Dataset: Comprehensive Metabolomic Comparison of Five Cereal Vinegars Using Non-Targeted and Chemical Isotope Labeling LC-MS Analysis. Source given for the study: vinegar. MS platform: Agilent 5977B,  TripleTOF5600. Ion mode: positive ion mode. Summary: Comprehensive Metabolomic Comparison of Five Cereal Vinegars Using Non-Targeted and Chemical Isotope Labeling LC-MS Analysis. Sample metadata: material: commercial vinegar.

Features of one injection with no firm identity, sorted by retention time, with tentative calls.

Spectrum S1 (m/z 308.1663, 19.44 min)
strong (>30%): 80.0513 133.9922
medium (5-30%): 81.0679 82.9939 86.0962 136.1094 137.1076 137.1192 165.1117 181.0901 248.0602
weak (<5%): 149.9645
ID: Fragments with one fitting formula: 86.0962 C5H12N+. Possible markers: 86.0962 (leucine or isoleucine immonium). No formula scored well. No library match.

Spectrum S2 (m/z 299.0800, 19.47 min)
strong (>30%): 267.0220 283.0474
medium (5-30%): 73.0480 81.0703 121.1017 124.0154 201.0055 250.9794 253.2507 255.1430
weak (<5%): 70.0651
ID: Fragments with one fitting formula: 121.1017 C9H13+, 81.0703 C6H9+. No formula scored well. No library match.

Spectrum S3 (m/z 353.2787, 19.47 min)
strong (>30%): 335.2700 [C20H35N2O2+ (loss of H2O)]
medium (5-30%): 219.1500 317.2670 353.2813 [C20H37N2O3+ (precursor)]
ID: Ion formula probably C20H37N2O3+. Confidence 0.72.

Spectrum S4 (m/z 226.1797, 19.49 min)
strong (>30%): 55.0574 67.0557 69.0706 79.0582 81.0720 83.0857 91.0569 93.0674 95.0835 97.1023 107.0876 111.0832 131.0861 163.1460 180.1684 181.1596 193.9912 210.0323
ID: Composition C13H24NO2+; not identified further. This scan alone may not settle the call. Some main peaks are unassigned, so the spectrum may be mixed.

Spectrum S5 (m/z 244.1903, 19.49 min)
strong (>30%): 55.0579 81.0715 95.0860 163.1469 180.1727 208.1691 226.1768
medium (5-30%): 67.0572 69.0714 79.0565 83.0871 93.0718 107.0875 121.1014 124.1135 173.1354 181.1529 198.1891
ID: Composition C13H26NO3+; not identified further. This scan alone may not settle the call.

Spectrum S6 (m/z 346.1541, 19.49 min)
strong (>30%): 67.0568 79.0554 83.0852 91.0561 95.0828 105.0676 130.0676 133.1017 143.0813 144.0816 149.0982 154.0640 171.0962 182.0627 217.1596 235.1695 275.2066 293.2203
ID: Fragments with one fitting formula: 144.0816 C10H10N+, 143.0813 C6H11N2O2+, 133.1017 C10H13+, 83.0852 C6H11+, 79.0554 C6H7+. No formula scored well. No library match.

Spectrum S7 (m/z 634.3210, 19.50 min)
strong (>30%): 263.1380
medium (5-30%): 70.0662 [C4H8N+] 552.2224 634.3228 [C34H44N5O7+ (precursor)]
weak (<5%): 86.0998
ID: Ion formula probably C34H44N5O7+. Confidence 0.62.

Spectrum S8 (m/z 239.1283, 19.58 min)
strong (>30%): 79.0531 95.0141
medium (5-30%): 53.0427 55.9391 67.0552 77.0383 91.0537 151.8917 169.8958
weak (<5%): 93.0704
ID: Fragments with one fitting formula: 91.0537 C7H7+, 77.0383 C6H5+, 67.0552 C5H7+. Possible markers: 91.0537 (benzyl or tropylium). No formula scored well. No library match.

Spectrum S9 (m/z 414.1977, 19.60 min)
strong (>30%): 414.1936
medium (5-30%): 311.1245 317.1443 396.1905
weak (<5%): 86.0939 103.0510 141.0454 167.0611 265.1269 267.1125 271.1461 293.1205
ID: Precursor loses H2O to 396.1905. No formula scored well. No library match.

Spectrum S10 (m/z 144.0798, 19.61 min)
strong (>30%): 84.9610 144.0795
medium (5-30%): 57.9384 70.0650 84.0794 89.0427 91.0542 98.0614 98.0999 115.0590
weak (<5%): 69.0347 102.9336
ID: Ion formula probably C10H10N+. This spectrum alone may not be enough to confirm it.

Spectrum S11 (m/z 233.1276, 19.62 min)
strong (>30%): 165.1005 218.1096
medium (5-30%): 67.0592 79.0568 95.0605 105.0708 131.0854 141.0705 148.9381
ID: Fragments with one fitting formula: 141.0705 C11H9+, 131.0854 C10H11+, 105.0708 C8H9+, 95.0605 C5H7N2+. No formula scored well. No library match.

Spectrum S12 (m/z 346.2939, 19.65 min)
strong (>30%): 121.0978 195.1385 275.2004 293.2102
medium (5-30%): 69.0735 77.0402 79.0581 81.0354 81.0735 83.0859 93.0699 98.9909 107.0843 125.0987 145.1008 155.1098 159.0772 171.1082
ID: Fragments with one fitting formula: 145.1008 C11H13+, 93.0699 C7H9+, 83.0859 C6H11+. No formula scored well. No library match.

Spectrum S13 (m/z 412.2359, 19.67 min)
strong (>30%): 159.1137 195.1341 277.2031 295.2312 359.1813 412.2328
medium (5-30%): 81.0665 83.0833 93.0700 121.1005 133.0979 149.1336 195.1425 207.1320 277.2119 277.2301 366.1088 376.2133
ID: Fragments with one fitting formula: 149.1336 C11H17+, 93.0700 C7H9+. No formula scored well. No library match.

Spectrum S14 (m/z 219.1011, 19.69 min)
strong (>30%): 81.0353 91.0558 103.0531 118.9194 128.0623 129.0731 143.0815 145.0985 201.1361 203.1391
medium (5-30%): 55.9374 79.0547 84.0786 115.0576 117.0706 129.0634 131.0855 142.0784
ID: Composition C13H15O3+; not identified further. Some main peaks are unassigned, so the spectrum may be mixed.

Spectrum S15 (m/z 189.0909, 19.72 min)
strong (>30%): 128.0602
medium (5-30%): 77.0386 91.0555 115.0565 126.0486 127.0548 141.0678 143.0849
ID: Fragments with one fitting formula: 127.0548 C10H7+, 77.0386 C6H5+. No formula scored well. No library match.
